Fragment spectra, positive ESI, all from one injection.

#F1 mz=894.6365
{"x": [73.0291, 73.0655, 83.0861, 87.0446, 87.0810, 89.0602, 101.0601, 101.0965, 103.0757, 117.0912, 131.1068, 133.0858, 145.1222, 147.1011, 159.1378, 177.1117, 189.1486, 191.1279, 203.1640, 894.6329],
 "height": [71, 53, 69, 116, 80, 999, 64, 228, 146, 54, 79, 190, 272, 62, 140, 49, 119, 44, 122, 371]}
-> Ion formula probably C43H92NO17+. (p = 0.57). Elutes at 2.1 min.
Peak formulas, by exact mass: 894.6329 = C43H92NO17+ precursor | 203.1640 = C11H23O3+ | 191.1279 = C9H19O4+ | 189.1486 = C10H21O3+ | 159.1378 = C9H19O2+ | 147.1011 = C7H15O3+ | 145.1222 = C8H17O2+ | 133.0858 = C6H13O3+ | 131.1068 = C7H15O2+ | 117.0912 = C6H13O2+ | 103.0757 = C5H11O2+ | 101.0965 = C6H13O+ | 101.0601 = C5H9O2+ | 89.0602 = C4H9O2+ | 87.0810 = C5H11O+ | 87.0446 = C4H7O2+ | 83.0861 = C6H11+ | 73.0655 = C4H9O+ | 73.0291 = C3H5O2+

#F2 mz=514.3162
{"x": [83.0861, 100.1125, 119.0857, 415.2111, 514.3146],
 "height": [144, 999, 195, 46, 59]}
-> Ion formula probably C30H44NO6+. (p = 0.81). Elutes at 2.1 min.
Peak formulas, by exact mass: 514.3146 = C30H44NO6+ precursor | 119.0857 = C9H11+ | 100.1125 = C6H14N+ | 83.0861 = C6H11+

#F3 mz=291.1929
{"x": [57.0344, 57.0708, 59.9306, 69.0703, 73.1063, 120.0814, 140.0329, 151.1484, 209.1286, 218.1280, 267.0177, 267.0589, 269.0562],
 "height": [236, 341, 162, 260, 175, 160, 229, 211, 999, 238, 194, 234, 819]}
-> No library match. No confident formula. Small ions: 151.1484 C11H19+, 69.0703 C5H9+. Elutes at 2.1 min.

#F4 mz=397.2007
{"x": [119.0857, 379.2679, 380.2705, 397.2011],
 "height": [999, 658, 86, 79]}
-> Ion formula probably C24H29O5+. (p = 0.80). Elutes at 2.1 min.
Peak formulas, by exact mass: 397.2011 = C24H29O5+ precursor | 119.0857 = C9H11+
Candidates for C24H30O6 [M+H-H2O]+, with the chance of each: 10% Austinoneol, C=C1C2(C)CC3=C(C)C4(C=CC(=O)OC4(C)C)CCC3(C)C1(C(=O)OC)C(=O)C2O | 90% none of these

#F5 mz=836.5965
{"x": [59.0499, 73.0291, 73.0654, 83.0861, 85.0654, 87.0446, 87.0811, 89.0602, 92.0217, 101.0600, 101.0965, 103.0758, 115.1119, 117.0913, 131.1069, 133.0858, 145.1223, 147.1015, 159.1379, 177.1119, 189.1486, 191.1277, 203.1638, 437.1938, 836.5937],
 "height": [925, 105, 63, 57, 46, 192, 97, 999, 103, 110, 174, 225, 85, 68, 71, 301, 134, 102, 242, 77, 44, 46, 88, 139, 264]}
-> Likely formula C40H82O16 ([M+NH4]+, ion C40H86NO16+). (p = 0.82). Elutes at 2.1 min.
Peak formulas, by exact mass: 836.5937 = C40H86NO16+ precursor | 191.1277 = C9H19O4+ | 189.1486 = C10H21O3+ | 177.1119 = C8H17O4+ | 159.1379 = C9H19O2+ | 147.1015 = C7H15O3+ | 145.1223 = C8H17O2+ | 133.0858 = C6H13O3+ | 131.1069 = C7H15O2+ | 117.0913 = C6H13O2+ | 115.1119 = C7H15O+ | 103.0758 = C5H11O2+ | 101.0965 = C6H13O+ | 101.0600 = C5H9O2+ | 89.0602 = C4H9O2+ | 87.0811 = C5H11O+ | 87.0446 = C4H7O2+ | 85.0654 = C5H9O+ | 83.0861 = C6H11+ | 73.0654 = C4H9O+ | 73.0291 = C3H5O2+ | 59.0499 = C3H7O+

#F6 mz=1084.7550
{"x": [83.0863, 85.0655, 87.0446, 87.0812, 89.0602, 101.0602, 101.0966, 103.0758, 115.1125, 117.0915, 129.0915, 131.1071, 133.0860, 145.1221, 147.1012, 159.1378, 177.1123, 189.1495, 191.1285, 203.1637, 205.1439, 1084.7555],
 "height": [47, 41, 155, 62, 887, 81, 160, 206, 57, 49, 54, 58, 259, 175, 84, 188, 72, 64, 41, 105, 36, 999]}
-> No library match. No confident formula. Small ions: 133.0860 C6H13O3+, 131.1071 C7H15O2+, 129.0915 C7H13O2+, 117.0915 C6H13O2+, 115.1125 C7H15O+, 103.0758 C5H11O2+, 101.0966 C6H13O+, 101.0602 C5H9O2+, 89.0602 C4H9O2+, 87.0812 C5H11O+, 87.0446 C4H7O2+, 83.0863 C6H11+. Often a marker: 133.0860 (polyethylene glycol unit), 89.0602 (polyethylene glycol unit); isomers are possible. Elutes at 2.1 min.

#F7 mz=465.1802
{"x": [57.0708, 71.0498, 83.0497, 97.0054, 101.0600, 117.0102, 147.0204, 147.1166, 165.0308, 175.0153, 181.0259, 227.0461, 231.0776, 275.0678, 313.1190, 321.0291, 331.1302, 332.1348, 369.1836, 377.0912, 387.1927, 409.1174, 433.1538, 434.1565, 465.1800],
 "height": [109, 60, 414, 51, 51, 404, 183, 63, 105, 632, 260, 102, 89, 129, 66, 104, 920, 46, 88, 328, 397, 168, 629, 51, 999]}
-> Ion formula probably C20H35O8P2+. This ion alone may not settle the call. Elutes at 2.1 min.

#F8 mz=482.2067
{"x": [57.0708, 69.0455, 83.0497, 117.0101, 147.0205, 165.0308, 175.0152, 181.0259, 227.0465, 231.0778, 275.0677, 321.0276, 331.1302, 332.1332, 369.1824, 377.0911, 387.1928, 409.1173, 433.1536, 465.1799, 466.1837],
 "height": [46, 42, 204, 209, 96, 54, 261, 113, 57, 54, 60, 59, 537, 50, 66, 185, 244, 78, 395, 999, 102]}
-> Ion formula probably C20H38NO8P2+. Elutes at 2.1 min.

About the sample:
Sample origin: Homo sapiens
Instrument: Q-Exactive MS
Study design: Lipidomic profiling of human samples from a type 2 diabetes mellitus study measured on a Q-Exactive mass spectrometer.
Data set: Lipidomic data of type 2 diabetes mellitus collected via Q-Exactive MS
